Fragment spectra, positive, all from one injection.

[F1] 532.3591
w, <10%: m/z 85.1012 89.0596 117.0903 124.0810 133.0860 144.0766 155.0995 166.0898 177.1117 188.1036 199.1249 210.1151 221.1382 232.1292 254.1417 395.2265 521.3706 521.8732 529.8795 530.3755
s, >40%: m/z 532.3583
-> By mass alone: 144.0766 C5H10N3O2+, 133.0860 C6H13O3+, 89.0596 C4H9O2+, 85.1012 C6H13+. Often a marker: 133.0860 (polyethylene glycol unit), 89.0596 (polyethylene glycol unit); isomers are possible. Tentative formulas, best first: C26H50N3O8+ 0.09. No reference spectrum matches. tR 484 s.

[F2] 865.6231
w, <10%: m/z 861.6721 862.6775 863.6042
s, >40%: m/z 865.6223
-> Tentative composition C44H90NaO14+. Another ion of the same compound would help confirm this. tR 488 s.

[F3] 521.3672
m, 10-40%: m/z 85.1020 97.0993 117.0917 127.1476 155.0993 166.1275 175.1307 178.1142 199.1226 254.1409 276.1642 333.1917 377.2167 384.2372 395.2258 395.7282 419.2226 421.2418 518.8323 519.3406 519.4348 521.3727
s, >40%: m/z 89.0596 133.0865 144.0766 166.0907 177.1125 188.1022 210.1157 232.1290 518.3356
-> By mass alone: 144.0766 C5H10N3O2+, 127.1476 C9H19+, 89.0596 C4H9O2+. Often a marker: 89.0596 (polyethylene glycol unit); isomers are possible. Formula: undetermined. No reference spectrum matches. tR 485 s.

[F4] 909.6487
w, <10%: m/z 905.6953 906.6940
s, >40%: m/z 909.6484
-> Tentative composition C46H94NaO15+. Another ion of the same compound would help confirm this. tR 488 s.

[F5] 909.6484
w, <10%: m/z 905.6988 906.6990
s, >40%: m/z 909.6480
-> Tentative composition C46H94NaO15+. Another ion of the same compound would help confirm this. tR 487 s.

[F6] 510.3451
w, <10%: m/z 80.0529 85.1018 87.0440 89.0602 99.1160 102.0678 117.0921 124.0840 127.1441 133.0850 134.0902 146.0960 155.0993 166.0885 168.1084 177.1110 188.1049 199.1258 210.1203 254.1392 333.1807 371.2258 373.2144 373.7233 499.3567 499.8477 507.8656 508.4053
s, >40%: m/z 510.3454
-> By mass alone: 146.0960 C10H12N+, 99.1160 C7H15+, 89.0602 C4H9O2+, 87.0440 C4H7O2+, 85.1018 C6H13+. Often a marker: 89.0602 (polyethylene glycol unit); isomers are possible. Formula: undetermined. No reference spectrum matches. tR 487 s.

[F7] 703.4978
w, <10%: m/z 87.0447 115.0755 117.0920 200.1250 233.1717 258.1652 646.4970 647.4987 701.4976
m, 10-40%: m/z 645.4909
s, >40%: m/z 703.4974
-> Tentative composition C36H72NaO11+. tR 489 s.
Possible structures for C36H72O11 [M+Na]+ (probability): CCCCCCCCCCCCCCCCCCOCCOCCOCCOCCOCCOCCOCCOCCOCC(=O)O, p=51%; none of these, p=49%
Peak formulas, by exact mass: 703.4974 C36H72NaO11+ precursor; 115.0755 C6H11O2+; 87.0447 C4H7O2+

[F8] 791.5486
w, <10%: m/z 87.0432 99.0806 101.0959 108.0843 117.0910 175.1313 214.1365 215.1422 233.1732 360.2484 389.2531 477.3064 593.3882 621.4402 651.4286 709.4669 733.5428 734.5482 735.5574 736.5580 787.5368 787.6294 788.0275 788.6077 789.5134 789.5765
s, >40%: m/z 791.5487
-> By mass alone: 117.0910 C6H13O2+, 101.0959 C6H13O+, 99.0806 C6H11O+, 87.0432 C4H7O2+. Formula: undetermined. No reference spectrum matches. tR 487 s.

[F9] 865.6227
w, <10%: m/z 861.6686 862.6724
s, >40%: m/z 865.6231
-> Tentative composition C44H90NaO14+. Another ion of the same compound would help confirm this. tR 489 s.

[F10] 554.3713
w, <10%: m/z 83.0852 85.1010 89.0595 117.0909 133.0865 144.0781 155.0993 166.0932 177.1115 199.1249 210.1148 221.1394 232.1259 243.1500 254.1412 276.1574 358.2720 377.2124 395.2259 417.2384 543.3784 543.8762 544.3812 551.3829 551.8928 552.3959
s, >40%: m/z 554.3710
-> By mass alone: 117.0909 C6H13O2+, 89.0595 C4H9O2+, 85.1010 C6H13+, 83.0852 C6H11+. Often a marker: 89.0595 (polyethylene glycol unit); isomers are possible. Formula: undetermined. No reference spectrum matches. tR 485 s.

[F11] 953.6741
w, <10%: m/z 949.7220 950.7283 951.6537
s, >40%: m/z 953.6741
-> Tentative composition C48H98NaO16+. Another ion of the same compound would help confirm this. tR 486 s.

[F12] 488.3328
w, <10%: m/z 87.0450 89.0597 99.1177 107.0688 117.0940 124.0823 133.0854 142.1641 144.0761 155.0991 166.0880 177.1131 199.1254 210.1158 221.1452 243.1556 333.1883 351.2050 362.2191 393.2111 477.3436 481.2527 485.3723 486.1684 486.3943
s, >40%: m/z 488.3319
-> By mass alone: 144.0761 C5H10N3O2+, 89.0597 C4H9O2+. Often a marker: 89.0597 (polyethylene glycol unit); isomers are possible. Formula: undetermined. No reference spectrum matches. tR 487 s.

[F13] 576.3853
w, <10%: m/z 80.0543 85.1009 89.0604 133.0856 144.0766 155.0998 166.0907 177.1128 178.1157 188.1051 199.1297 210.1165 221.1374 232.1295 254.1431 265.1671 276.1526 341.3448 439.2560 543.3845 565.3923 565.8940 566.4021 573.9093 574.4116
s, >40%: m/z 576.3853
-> By mass alone: 144.0766 C5H10N3O2+, 133.0856 C6H13O3+, 85.1009 C6H13+. Often a marker: 133.0856 (polyethylene glycol unit); isomers are possible. Formula: undetermined. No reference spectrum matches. tR 483 s.

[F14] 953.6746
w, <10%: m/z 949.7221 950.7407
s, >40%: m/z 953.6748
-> Tentative composition C48H98NaO16+. Another ion of the same compound would help confirm this. tR 486 s.

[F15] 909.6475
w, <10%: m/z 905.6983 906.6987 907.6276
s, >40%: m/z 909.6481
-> Tentative composition C46H94NaO15+. Another ion of the same compound would help confirm this. tR 487 s.

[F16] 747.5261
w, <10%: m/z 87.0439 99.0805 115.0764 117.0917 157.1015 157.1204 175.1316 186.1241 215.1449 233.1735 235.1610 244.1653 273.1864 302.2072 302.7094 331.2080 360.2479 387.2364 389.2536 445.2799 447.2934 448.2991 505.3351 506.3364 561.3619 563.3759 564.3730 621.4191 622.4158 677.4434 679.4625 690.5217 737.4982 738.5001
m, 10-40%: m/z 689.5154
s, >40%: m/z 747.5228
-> Losses from the precursor: C5H8 to 679.4625. By mass alone: 157.1015 C12H13+, 99.0805 C6H11O+, 87.0439 C4H7O2+. Formula: undetermined. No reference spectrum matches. tR 488 s.
